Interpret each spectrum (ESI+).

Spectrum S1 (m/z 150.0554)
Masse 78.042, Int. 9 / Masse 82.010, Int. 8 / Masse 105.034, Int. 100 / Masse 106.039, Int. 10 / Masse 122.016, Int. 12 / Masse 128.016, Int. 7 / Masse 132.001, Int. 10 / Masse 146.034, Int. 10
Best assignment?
Composition C8H8NO2+; not identified further. A better scan would help confirm this. Observed at 13.0 min.
Fragment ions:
- 105.034: C7H5O+

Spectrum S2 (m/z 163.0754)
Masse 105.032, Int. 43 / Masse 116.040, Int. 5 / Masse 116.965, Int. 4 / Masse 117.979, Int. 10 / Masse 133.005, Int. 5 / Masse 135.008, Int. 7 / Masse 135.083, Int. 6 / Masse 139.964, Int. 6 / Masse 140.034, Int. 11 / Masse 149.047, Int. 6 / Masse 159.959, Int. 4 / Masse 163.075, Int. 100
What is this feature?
Composition C10H11O2+; not identified further. A better scan would help confirm this. Observed at 12.9 min.

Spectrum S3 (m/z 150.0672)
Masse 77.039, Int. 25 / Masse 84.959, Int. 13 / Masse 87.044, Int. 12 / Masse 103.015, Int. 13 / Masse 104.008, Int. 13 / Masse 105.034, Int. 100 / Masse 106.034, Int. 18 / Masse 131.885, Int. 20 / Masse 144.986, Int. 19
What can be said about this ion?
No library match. Formula: undetermined. Low-mass fragments fit 77.039 C6H5+. Observed at 13.0 min.

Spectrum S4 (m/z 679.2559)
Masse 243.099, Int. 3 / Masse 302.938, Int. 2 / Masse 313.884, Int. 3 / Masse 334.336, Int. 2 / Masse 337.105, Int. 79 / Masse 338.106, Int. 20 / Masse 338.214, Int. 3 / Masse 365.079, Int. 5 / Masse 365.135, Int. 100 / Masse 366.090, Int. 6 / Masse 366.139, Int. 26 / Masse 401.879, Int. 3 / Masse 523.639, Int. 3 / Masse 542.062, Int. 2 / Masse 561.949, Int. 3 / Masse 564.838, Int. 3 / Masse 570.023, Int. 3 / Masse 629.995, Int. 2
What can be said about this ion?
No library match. Tentative formulas, best first: C26H48O18P+, score 0.19. Observed at 12.9 min.

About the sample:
Source: Homo sapiens
Mass spectrometer: maXis
Study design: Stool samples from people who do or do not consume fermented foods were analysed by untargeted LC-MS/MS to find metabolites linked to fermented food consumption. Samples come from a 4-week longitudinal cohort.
This injection: material: feces
Project: Danone fermentation study
Tags: fecal, fermentation, fermented foods
Repository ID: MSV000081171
